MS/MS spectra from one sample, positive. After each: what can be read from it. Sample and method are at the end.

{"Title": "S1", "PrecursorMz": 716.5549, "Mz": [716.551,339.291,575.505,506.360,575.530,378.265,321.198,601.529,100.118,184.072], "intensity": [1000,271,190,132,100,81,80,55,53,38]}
Formula candidates: C40H79NO7P+, score 0.72. If right, neutral C40H78NO7P, [M+H]+. If C40H79NO7P+: fragment formulas: 601.529 C36H74O4P+, 575.505 C37H67O4+, 506.360 C26H53NO6P+, 378.265 C22H36NO4+, 184.072 C5H15NO4P+. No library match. Retention 7.3 min.

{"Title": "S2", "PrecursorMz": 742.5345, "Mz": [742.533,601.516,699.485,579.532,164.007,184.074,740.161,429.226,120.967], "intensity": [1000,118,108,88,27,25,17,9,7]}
Tentative composition C39H78NNaO8P+. Class: Glycerophospholipids. Retention 7.3 min.
Fragment ions: 120.967 C2H2O4P+; 164.007 C2H8NNaO4P+; 601.516 C37H70NaO4+; 742.533 C39H78NNaO8P+ precursor

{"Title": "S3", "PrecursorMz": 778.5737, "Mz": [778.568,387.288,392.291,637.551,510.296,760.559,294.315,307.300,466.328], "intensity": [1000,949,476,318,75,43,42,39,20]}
A weak lead: PE O-40:6, C45H80NO7P, [M+H]+. Retention 7.3 min.
Fragment ions: 294.315 C20H40N+; 307.300 C21H39O+; 387.288 C25H39O3+; 510.296 C27H45NO6P+; 760.559 C45H79NO6P+ loss of H2O; 778.568 C45H81NO7P+ precursor

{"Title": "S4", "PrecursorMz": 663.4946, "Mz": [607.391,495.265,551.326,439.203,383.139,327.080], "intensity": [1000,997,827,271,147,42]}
Tentative composition C41H68NaO5+. Another ion of the same compound would help confirm this. Some main peaks are unassigned, so the spectrum may be mixed. Retention 7.5 min.

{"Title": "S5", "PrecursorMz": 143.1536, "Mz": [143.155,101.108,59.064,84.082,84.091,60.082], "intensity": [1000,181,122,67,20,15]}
Likely formula C8H18N2 ([M+H]+, ion C8H19N2+). Retention 7.5 min.

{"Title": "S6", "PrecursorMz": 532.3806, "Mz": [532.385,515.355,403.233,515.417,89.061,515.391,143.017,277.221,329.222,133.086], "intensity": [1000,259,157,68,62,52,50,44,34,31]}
Tentative composition C28H54NO8+. This scan alone may not settle the call. Retention 7.5 min.
Fragment ions: 403.233 C20H35O8+; 515.355 C28H51O8+ loss of NH3; 532.385 C28H54NO8+ precursor
Chance of each structure for C28H50O8 [M+NH4]+: 40% CC(C)(C)CC(C)(C)c1ccc(OCCOCCOCCOCCOCCOCCOCCO)cc1; 60% not listed

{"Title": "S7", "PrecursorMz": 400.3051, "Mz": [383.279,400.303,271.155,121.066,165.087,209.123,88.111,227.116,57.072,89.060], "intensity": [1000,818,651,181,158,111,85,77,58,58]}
[M+NH4]+ of C22H38O5; a weak lead is Triton X-45(n=4), CC(C)(C)CC(C)(C)c1ccc(OCCOCCOCCOCCO)cc1 or something close to it. Class: Benzene and substituted derivatives. Retention 7.6 min.
Fragment ions: 271.155 C14H23O5+; 383.279 C22H39O5+ loss of NH3; 400.303 C22H42NO5+ precursor
Chance of each structure for C22H38O5 [M+NH4]+: 39% Triton X-45(n=4), CC(C)(C)CC(C)(C)c1ccc(OCCOCCOCCOCCO)cc1; 3% CCCCCC(C)(C)c1ccc(OCCOCCOCCOCCO)cc1; 58% not listed

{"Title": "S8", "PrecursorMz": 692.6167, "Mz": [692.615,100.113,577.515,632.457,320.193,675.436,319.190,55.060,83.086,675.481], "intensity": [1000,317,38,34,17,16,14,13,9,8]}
Likely formula C43H81NO5 ([M+H]+, ion C43H82NO5+). Class: Glycerolipids. Retention 7.6 min.
Fragment ions: 100.113 C6H14N+; 319.190 C19H27O4+; 577.515 C37H69O4+; 692.615 C43H82NO5+ precursor

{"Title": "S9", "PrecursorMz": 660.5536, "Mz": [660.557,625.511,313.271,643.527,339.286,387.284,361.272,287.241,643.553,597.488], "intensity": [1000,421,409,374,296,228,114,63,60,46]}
The ion is C41H74NO5+. This scan alone may not settle the call. Retention 7.6 min.

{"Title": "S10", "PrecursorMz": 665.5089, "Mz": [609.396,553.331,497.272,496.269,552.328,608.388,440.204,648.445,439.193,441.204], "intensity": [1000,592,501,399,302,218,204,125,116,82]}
The ion is C41H70NaO5+. Another ion of the same compound would help confirm this. Retention 7.6 min.

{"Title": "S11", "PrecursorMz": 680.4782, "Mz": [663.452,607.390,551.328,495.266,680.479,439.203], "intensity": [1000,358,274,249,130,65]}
[M+NH4]+ of C42H63O4P, probably Tris(2,4-di-tert-butylphenyl)phosphate, CC(C)(C)c1ccc(OP(=O)(Oc2ccc(C(C)(C)C)cc2C(C)(C)C)Oc2ccc(C(C)(C)C)cc2C(C)(C)C)c(C(C)(C)C)c1. Class: Organic phosphoric acids and derivatives. Retention 7.6 min.
Fragment ions: 439.203 C26H32O4P+; 495.266 C30H40O4P+; 551.328 C34H48O4P+; 607.390 C38H56O4P+ loss of C4H11N; 663.452 C42H64O4P+ loss of NH3; 680.479 C42H67NO4P+ precursor
Chance of each structure for C42H63O4P [M+NH4]+: 73% Tris(2,4-di-tert-butylphenyl)phosphate, CC(C)(C)c1ccc(OP(=O)(Oc2ccc(C(C)(C)C)cc2C(C)(C)C)Oc2ccc(C(C)(C)C)cc2C(C)(C)C)c(C(C)(C)C)c1; 4% tris(3,5-ditert-butylphenyl) phosphate, CC(C)(C)c1cc(OP(=O)(Oc2cc(C(C)(C)C)cc(C(C)(C)C)c2)Oc2cc(C(C)(C)C)cc(C(C)(C)C)c2)cc(C(C)(C)C)c1; 23% not listed

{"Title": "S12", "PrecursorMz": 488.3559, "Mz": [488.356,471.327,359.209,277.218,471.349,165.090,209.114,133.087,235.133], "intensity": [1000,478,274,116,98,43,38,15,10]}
Tentative composition C26H50NO7+. The call may need more than this one scan. Retention 7.6 min.

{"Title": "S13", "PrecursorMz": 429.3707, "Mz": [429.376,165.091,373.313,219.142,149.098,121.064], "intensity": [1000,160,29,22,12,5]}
Tentative composition C29H49O2+. Retention 7.7 min.
Fragment ions: 165.091 C10H13O2+; 429.376 C29H49O2+ precursor

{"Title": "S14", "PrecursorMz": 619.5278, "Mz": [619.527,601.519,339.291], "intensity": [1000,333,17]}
Likely formula C39H70O5 ([M+H]+, ion C39H71O5+). This scan alone may not settle the call. Retention 7.7 min.
Fragment ions: 339.291 C21H39O3+; 601.519 C39H69O4+ loss of H2O; 619.527 C39H71O5+ precursor

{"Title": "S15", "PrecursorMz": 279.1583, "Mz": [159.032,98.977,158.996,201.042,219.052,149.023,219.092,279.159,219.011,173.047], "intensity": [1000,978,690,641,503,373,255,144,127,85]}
Likely calcium adduct ion: CaC10H27N2O4+. Retention 7.7 min.

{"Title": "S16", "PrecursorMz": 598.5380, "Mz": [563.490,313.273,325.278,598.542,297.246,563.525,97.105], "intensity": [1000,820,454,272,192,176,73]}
The ion is C36H72NO5+. This scan alone may not settle the call. Retention 7.7 min.
Fragment ions: 297.246 C21H31N+•; 313.273 C19H37O3+; 325.278 C23H35N+•; 598.542 C36H72NO5+ precursor

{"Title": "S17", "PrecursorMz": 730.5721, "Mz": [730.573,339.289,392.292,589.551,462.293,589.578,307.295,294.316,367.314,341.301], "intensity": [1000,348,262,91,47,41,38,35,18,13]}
A weak lead: PE O-36:2, C41H80NO7P, [M+H]+. Retention 7.7 min.
Fragment ions: 294.316 C20H40N+; 339.289 C21H39O3+; 589.551 C39H73O3+; 730.573 C41H81NO7P+ precursor

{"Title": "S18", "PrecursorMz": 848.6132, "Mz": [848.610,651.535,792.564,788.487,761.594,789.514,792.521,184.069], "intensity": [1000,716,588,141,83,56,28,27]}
Tentative composition C49H87NO8P+. Retention 7.8 min.

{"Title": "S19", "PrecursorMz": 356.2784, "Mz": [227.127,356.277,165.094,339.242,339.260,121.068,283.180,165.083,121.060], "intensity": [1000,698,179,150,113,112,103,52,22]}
Tentative composition C20H38NO4+. This scan alone may not settle the call. Retention 7.8 min.
Fragment ions: 227.127 C12H19O4+; 356.277 C20H38NO4+ precursor

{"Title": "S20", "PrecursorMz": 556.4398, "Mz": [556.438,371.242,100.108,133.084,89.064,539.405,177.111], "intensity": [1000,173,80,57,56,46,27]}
Tentative composition C28H62NO9+. The call may need more than this one scan. Retention 7.8 min.

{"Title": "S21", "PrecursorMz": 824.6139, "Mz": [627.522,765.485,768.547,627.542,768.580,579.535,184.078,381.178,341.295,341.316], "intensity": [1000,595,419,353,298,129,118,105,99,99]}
Likely formula C47H86NO8P ([M+H]+, ion C47H87NO8P+). Retention 7.8 min.

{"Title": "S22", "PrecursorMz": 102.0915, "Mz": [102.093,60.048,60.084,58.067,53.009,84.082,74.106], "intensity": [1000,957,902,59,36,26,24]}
Tentative composition C5H12NO+. Retention 7.9 min.

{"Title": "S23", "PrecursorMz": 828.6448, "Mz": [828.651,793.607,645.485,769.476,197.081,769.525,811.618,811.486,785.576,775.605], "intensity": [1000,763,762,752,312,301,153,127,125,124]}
Neutral losses: NH3 to 811.618, H2O + NH3 to 793.607. No confident formula. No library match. Retention 7.9 min.

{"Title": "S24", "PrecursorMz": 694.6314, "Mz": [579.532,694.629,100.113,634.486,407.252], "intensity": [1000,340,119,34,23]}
Tentative composition C43H84NO5+. Retention 7.9 min.
Fragment ions: 100.113 C6H14N+; 579.532 C37H71O4+; 694.629 C43H84NO5+ precursor

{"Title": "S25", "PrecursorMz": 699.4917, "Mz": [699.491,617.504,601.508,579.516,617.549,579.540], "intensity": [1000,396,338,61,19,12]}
The ion is C37H73NaO8P+. This scan alone may not settle the call. Retention 7.9 min.

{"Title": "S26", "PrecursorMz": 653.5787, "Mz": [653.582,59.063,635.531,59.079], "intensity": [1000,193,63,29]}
The ion is C39H77N2O5+. Another ion of the same compound would help confirm this. Retention 7.9 min.

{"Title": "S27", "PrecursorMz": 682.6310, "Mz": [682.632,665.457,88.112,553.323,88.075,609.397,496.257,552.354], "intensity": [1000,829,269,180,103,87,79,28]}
Tentative composition C42H84NO5+. Retention 8.0 min.

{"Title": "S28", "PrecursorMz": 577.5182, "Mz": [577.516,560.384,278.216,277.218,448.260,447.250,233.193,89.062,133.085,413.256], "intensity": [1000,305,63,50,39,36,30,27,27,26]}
Tentative composition C37H69O4+. Another ion of the same compound would help confirm this. Retention 8.0 min.

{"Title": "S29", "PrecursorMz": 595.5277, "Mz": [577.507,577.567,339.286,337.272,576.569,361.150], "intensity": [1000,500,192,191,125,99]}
Tentative composition C37H71O5+. This scan alone may not settle the call. Retention 8.0 min.

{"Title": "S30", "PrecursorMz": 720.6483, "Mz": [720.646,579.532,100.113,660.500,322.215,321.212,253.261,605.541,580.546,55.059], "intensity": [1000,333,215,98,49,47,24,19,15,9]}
Tentative composition C45H86NO5+. This scan alone may not settle the call. Retention 8.0 min.
Fragment ions: 100.113 C6H14N+; 579.532 C37H71O4+; 720.646 C45H86NO5+ precursor
Chance of each structure for C45H85NO5 [M+H]+: 18% CCCCCCCCC=CCCCCCCCC(=O)OCC(COCCN(CC)CC)OC(=O)CCCCCCCC=CCCCCCCCC; 82% not listed

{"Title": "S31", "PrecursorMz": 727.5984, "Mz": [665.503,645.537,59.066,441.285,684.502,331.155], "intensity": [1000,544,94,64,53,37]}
Tentative composition C45H79N2O5+. Another ion of the same compound would help confirm this. Retention 8.0 min.

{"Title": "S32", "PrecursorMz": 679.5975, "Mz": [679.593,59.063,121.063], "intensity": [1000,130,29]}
The ion is C41H79N2O5+. Another ion of the same compound would help confirm this. Retention 8.1 min.

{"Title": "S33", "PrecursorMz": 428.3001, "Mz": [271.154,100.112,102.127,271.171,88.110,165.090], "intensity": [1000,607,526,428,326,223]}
By mass alone: 102.127 C6H16N+, 100.112 C6H14N+. Formula candidates: C23H42NO6+, score 0.46. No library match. Retention 8.1 min.

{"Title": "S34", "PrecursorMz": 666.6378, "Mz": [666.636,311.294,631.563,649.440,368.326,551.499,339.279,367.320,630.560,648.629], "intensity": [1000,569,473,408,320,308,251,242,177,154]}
The ion is C42H84NO4+. Retention 8.1 min.

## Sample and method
Sample origin: Rattus norvegicus
Method: positive mode
Treatment: 10 minutes exercise
Strain: high capacity runner (HCR)
Material: isolated skeletal muscle mitochondria (gastrocnemius)
Study: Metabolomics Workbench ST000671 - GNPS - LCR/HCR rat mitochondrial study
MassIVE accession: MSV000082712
